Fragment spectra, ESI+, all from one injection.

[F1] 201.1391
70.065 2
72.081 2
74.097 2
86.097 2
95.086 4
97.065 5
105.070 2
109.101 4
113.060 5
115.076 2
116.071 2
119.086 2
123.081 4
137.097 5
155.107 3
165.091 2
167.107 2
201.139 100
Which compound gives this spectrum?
Ion formula probably C13H17N2+. A better scan would help confirm this. RT = 2.8 min

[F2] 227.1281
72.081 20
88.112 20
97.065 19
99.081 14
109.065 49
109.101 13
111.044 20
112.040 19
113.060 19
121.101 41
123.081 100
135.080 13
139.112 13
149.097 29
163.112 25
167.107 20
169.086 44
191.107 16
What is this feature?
Mass differences fit 2 H2O to 191.107, C2H4O2 to 167.107, CH2O2 + H2O to 163.112. Small ions: 169.086 C9H13O3+, 163.112 C11H15O+, 149.097 C10H13O+, 123.081 C8H11O+, 121.101 C9H13+, 111.044 C6H7O2+, 109.065 C7H9O+, 88.112 C5H14N+. RT = 2.8 min

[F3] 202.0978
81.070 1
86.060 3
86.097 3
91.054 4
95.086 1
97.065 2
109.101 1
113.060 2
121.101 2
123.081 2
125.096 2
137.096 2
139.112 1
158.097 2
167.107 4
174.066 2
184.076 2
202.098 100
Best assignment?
Mass differences fit C2H4 to 174.066. Small ions: 167.107 C10H15O2+, 158.097 C11H12N+, 137.096 C9H13O+, 125.096 C8H13O+, 97.065 C6H9O+, 91.054 C7H7+, 86.097 C5H12N+, 86.060 C4H8NO+. Often a marker: 91.054 (benzyl or tropylium); isomers are possible. RT = 2.8 min

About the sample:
Sample origin: Homo sapiens
Acquired on: Q Exactive
Preparation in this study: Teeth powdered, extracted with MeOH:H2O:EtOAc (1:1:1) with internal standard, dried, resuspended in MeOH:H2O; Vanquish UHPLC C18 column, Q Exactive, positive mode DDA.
Sample metadata: method: C18 LC-MS/MS positive mode DDA, Q Exactive; treatment: peroxymonosulfate bleaching; material: tooth crown (enamel and dentin)
Study: phase 3 300 human teeth samples
Tags: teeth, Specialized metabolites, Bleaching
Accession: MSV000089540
